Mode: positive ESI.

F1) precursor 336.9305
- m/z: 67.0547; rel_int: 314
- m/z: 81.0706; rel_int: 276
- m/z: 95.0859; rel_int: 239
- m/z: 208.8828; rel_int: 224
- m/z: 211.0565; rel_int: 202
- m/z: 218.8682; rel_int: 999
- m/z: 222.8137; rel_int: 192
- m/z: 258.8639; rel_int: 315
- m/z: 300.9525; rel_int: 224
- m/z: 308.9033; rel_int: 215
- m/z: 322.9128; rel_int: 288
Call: Reads as inorganic or metal-containing ion. (p = 0.80) The spectrum may be mixed. RT 4.0 min. Energy setting: 40.

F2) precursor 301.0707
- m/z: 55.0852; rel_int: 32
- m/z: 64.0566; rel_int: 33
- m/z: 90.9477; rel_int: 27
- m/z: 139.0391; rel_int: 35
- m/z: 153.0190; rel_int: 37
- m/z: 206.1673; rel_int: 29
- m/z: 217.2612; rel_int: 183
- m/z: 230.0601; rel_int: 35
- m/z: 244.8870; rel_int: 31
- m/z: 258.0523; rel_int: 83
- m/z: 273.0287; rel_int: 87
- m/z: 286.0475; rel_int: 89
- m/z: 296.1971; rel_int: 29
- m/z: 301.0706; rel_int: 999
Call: Composition C16H13O6+; not identified further. The spectrum may be mixed. RT 4.0 min. Energy setting: 40.

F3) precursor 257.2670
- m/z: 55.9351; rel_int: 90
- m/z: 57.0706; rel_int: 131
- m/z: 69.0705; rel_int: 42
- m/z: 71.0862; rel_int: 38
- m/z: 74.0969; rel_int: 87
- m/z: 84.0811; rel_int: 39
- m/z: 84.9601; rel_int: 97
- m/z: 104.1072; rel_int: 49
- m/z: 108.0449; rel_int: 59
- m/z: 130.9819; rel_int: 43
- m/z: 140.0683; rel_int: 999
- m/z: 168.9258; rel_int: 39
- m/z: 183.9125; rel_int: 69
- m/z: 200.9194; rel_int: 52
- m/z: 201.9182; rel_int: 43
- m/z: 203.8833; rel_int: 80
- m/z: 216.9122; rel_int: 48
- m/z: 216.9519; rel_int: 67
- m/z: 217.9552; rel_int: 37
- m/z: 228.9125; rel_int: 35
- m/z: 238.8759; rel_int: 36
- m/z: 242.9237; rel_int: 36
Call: Ion formula probably C16H34NO+. What was isolated is the M+1 isotope of that ion. The spectrum may be mixed. RT 4.1 min. Energy setting: 40.

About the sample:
Organism or sample type: Triticum aestivum
Instrument: Thermo Q Exactive HF-X Orbitrap
Strain: Zhengmai 7698
Material: grain
Extract: 80% methanol
Method: positive polarity, C18
Run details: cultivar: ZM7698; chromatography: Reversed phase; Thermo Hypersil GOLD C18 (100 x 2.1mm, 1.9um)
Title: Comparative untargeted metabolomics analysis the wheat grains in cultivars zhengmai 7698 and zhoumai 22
